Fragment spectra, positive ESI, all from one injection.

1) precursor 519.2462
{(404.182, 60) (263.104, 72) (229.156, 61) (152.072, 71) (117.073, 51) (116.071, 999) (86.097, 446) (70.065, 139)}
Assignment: By mass alone: 116.071 C5H10NO2+, 86.097 C5H12N+, 70.065 C4H8N+. It comes off at 6.1 min.

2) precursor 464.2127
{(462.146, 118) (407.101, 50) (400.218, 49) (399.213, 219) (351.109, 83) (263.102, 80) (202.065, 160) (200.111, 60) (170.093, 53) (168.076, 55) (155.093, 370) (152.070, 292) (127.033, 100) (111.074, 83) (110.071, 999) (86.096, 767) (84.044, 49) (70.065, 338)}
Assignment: By mass alone: 168.076 C7H10N3O2+, 155.093 C6H11N4O+, 110.071 C5H8N3+, 86.096 C5H12N+, 70.065 C4H8N+. It comes off at 7.4 min.

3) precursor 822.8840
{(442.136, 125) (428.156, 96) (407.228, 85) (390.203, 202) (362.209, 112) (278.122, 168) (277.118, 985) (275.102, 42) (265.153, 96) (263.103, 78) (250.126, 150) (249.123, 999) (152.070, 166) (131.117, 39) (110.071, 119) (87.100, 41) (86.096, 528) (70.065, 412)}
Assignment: By mass alone: 110.071 C5H8N3+, 86.096 C5H12N+, 70.065 C4H8N+. It comes off at 8.6 min.

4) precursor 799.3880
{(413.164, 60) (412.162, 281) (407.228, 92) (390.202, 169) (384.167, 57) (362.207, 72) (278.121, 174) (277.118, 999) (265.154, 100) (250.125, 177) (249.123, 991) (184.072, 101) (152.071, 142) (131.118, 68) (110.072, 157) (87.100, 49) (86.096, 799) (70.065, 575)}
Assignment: By mass alone: 152.071 C8H10NO2+, 86.096 C5H12N+, 70.065 C4H8N+. It comes off at 9.0 min.

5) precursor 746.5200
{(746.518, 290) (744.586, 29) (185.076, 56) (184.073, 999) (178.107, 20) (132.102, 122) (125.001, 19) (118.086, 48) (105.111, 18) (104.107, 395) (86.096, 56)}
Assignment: By mass alone: 132.102 C6H14NO2+, 104.107 C5H14NO+, 86.096 C5H12N+. It comes off at 15.7 min.

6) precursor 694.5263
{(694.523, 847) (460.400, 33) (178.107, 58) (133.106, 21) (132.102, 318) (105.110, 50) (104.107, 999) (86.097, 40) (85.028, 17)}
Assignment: Best ion formula, uncertain: C40H72NO8+. It comes off at 19.7 min.
Peak formulas, by exact mass: 86.097 C5H12N+; 104.107 C5H14NO+; 132.102 C6H14NO2+; 178.107 C7H16NO4+; 694.523 C40H72NO8+ (precursor)

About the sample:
Source: Orbicella faveolata
Mass spectrometer: impact II
Preparation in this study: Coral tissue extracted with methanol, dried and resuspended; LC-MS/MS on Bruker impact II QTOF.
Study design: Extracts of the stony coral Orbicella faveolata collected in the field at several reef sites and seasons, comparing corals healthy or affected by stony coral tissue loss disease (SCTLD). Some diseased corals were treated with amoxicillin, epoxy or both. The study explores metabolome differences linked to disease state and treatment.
Time: Winter
Treatment: amoxicillin and epoxy
Setting: ECA
Material: coral tissue extract
Health: healthy (SCTLD absent)
Dataset: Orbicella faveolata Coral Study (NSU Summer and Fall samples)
